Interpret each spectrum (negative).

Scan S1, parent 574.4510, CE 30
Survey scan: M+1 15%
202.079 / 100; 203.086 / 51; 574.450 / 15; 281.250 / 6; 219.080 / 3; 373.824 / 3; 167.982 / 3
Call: Formula candidates: C32H64NO5S- (score 0.22, explains 74%). Observed at 9.8 min.

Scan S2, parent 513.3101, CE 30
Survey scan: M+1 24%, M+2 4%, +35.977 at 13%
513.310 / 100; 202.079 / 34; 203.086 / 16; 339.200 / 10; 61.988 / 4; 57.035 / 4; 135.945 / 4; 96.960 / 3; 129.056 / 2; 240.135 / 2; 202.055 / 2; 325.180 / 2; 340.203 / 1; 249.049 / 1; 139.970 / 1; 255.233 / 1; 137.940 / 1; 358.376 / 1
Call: Formula candidates: C25H45N4O5S- (score 0.09, explains 83%). Observed at 9.8 min.

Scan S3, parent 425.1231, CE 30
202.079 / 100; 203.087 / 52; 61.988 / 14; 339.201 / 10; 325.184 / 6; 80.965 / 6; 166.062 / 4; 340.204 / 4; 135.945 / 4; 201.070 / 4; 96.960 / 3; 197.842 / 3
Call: Formula candidates: C15H25N2O10S- (score 0.15, explains 65%). The spectrum may be mixed. Observed at 9.8 min.

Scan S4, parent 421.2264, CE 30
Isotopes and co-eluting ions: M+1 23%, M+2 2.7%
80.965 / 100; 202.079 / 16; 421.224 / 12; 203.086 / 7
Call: Likely Docusate, CCCCC(CC)COC(=O)CC(C(=O)OCC(CC)CCCC)S(=O)(=O)O or a close isomer (C20H38O7S, [M-H]-). Likely class: Fatty Acyls. Confidence 0.81. Observed at 9.8 min.
Possible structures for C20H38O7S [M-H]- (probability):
  Docusate, CCCCC(CC)COC(=O)CC(C(=O)OCC(CC)CCCC)S(=O)(=O)O: 0.29
  1,4-dioctoxy-1,4-dioxobutane-2-sulfonic acid, CCCCCCCCOC(=O)CC(C(=O)OCCCCCCCC)S(=O)(=O)O: 0.06
  1,4-di(octan-4-yloxy)-1,4-dioxobutane-2-sulfonic acid, CCCCC(CCC)OC(=O)CC(C(=O)OC(CCC)CCCC)S(=O)(=O)O: 0.05
  2,3-bis(2-ethylhexyl)-2-sulfobutanedioic acid, CCCCC(CC)CC(C(=O)O)C(CC(CC)CCCC)(C(=O)O)S(=O)(=O)O: 0.04
  1,4-di(octan-3-yloxy)-1,4-dioxobutane-2-sulfonic acid, CCCCCC(CC)OC(=O)CC(C(=O)OC(CC)CCCCC)S(=O)(=O)O: 0.04
  something else: 0.52
Fragment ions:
  80.965 HO3S-
  421.224 C20H37O7S- (precursor)

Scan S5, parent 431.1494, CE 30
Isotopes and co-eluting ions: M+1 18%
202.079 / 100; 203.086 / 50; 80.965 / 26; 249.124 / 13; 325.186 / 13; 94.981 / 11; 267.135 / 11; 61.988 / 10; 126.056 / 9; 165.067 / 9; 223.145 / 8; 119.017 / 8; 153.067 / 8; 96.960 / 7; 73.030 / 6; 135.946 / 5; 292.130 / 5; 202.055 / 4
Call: Formula candidates: C18H27N2O8S- (score 0.23, explains 83%). Observed at 9.8 min.

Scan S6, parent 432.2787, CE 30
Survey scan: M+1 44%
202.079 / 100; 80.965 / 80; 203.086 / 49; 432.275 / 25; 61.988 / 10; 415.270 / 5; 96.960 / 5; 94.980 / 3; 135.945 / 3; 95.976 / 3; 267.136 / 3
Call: Formula candidates: C22H42NO5S- (score 0.59, explains 73%). Under C22H42NO5S-: assigned ions: 96.960 HO4S-, 80.965 HO3S-. Observed at 9.8 min.

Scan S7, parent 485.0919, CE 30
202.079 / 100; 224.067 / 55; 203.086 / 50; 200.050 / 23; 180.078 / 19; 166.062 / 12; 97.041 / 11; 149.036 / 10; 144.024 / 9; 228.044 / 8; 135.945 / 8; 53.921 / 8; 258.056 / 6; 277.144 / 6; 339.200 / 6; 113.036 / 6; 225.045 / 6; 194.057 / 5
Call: Formula candidates: C25H17N4O5S- (score 0.23, explains 86%). The spectrum may be mixed. Observed at 9.9 min.

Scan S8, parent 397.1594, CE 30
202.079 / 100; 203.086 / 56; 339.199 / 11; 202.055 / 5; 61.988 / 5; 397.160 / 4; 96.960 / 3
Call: Formula candidates: C22H25N2O3S- (score 0.37, explains 74%). The spectrum may be mixed. Observed at 9.9 min.

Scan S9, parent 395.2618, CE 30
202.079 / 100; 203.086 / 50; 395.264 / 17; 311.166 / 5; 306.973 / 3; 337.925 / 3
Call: Formula candidates: C23H39O3S- (score 0.29, explains 69%). The spectrum may be mixed. Observed at 9.9 min.

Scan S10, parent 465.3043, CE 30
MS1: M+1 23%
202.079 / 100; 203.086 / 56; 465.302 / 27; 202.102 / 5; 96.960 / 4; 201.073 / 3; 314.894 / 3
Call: Tentative composition C27H45O4S-. Observed at 9.9 min.

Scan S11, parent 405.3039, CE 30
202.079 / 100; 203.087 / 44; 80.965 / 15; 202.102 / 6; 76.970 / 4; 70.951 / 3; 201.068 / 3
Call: No annotation. The spectrum may be mixed. Observed at 9.9 min.

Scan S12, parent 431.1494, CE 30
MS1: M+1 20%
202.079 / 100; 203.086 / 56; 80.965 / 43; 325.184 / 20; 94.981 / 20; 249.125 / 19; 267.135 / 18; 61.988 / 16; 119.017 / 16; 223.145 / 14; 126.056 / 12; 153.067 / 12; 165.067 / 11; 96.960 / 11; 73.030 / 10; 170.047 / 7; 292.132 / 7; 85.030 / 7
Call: Formula candidates: C18H27N2O8S- (score 0.55, explains 92%). Under C18H27N2O8S-: assigned ions: 267.135 C13H19N2O4-, 249.125 C13H17N2O3-, 223.145 C12H19N2O2-, 170.047 C7H8NO4-, 165.067 C8H9N2O2-, 153.067 C7H9N2O2-, 126.056 C6H8NO2-, 119.017 C4H7O2S-, 96.960 HO4S-, 94.981 CH3O3S-, 85.030 C4H5O2-, 80.965 HO3S-, 73.030 C3H5O2-. Observed at 9.9 min.

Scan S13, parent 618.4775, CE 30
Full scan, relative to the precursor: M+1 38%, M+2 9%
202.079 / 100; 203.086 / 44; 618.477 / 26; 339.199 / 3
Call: Formula candidates: C34H68NO6S- (score 0.34, explains 93%). Observed at 9.9 min.

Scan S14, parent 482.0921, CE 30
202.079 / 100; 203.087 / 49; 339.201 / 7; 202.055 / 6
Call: Formula candidates: C24H22NO6P2- (score 0.28, explains 84%). The spectrum may be mixed. Observed at 9.9 min.

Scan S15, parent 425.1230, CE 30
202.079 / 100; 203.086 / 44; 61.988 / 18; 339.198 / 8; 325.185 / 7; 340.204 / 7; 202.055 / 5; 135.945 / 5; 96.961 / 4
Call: Formula candidates: C15H25N2O10S- (score 0.09, explains 68%). The spectrum may be mixed. Observed at 9.9 min.

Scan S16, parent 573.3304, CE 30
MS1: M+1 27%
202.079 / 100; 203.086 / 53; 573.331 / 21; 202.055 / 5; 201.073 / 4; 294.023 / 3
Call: Formula candidates: C28H50N2O8P- (score 0.18, explains 78%). Observed at 9.9 min.

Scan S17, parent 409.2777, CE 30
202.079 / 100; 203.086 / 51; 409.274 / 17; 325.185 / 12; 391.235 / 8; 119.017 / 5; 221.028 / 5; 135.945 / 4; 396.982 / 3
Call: Formula candidates: C24H41O3S- (score 0.67, explains 63%). If right, neutral C24H42O3S, [M-H]-. Under C24H41O3S-: fragment formulas: 325.185 C18H29O3S-, 119.017 C4H7O2S-. The spectrum may be mixed. Observed at 9.9 min.

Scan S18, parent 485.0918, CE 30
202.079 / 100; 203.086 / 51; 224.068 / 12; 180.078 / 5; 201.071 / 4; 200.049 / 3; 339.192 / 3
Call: Formula candidates: C25H17N4O5S- (score 0.24, explains 88%). The spectrum may be mixed. Observed at 10.0 min.

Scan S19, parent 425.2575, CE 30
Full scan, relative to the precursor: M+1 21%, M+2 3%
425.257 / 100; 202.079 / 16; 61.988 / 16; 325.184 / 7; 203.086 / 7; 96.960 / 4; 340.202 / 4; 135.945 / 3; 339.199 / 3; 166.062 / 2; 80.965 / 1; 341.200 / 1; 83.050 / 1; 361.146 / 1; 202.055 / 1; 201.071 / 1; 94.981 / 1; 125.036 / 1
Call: Formula candidates: C22H38N2O4P- (score 0.15, explains 68%). Observed at 10.0 min.

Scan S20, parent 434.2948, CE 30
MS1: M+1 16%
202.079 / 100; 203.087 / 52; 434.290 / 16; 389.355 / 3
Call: No confident match or formula. Observed at 10.0 min.

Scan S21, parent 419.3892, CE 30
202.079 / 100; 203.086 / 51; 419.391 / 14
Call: Tentative composition C28H51O2-. The spectrum may be mixed. Observed at 10.0 min.

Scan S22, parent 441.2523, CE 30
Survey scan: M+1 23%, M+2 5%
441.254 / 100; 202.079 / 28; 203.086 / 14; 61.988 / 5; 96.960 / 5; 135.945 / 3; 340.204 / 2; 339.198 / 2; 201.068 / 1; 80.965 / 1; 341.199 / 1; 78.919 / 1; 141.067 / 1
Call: Formula candidates: C22H38N2O5P- (score 0.24, explains 73%). Observed at 10.0 min.

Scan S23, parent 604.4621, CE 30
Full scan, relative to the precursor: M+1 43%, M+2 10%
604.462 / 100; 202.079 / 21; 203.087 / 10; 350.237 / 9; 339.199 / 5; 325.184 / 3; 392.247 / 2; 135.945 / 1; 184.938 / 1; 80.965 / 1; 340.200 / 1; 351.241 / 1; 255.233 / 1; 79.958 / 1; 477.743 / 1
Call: Ion C33H66NO6S-, likely [M-H]- of C33H67NO6S; structure open. Observed at 10.0 min.

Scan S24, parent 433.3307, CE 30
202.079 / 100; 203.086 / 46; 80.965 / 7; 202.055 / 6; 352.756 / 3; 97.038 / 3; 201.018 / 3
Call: Formula candidates: C27H45O4- (score 0.53, explains 50%). The spectrum may be mixed. Observed at 10.0 min.

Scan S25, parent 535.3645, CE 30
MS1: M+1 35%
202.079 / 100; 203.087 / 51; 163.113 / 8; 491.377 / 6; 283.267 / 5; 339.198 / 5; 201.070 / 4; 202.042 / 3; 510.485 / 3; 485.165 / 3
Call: Formula candidates: C32H47N4O3- (score 0.08, explains 70%). Observed at 10.0 min.

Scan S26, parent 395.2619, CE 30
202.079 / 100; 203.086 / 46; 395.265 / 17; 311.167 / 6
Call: Formula candidates: C23H39O3S- (score 0.38, explains 74%). The spectrum may be mixed. Observed at 10.0 min.

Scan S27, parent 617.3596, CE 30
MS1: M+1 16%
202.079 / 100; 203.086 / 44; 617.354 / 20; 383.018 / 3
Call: Formula candidates: C37H49N2O6- (score 0.44, explains 84%). Observed at 10.0 min.

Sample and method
Mass spectrometer: Thermo Orbitrap Exploris 120
Preparation in this study: Cells scraped in cold 80% methanol, sonicated, dried under nitrogen, reconstituted; HILIC (BEH Amide) negative-mode Orbitrap Exploris 120, m/z 70-1050, MS2 HCD; pooled QC injected every 10 runs.
Run type: pooled QC
Sample: chromatography: HILIC; ACQUITY UPLC BEH Amide (150 x 2.1 mm, 1.7 μm); material: Tumor cells
Data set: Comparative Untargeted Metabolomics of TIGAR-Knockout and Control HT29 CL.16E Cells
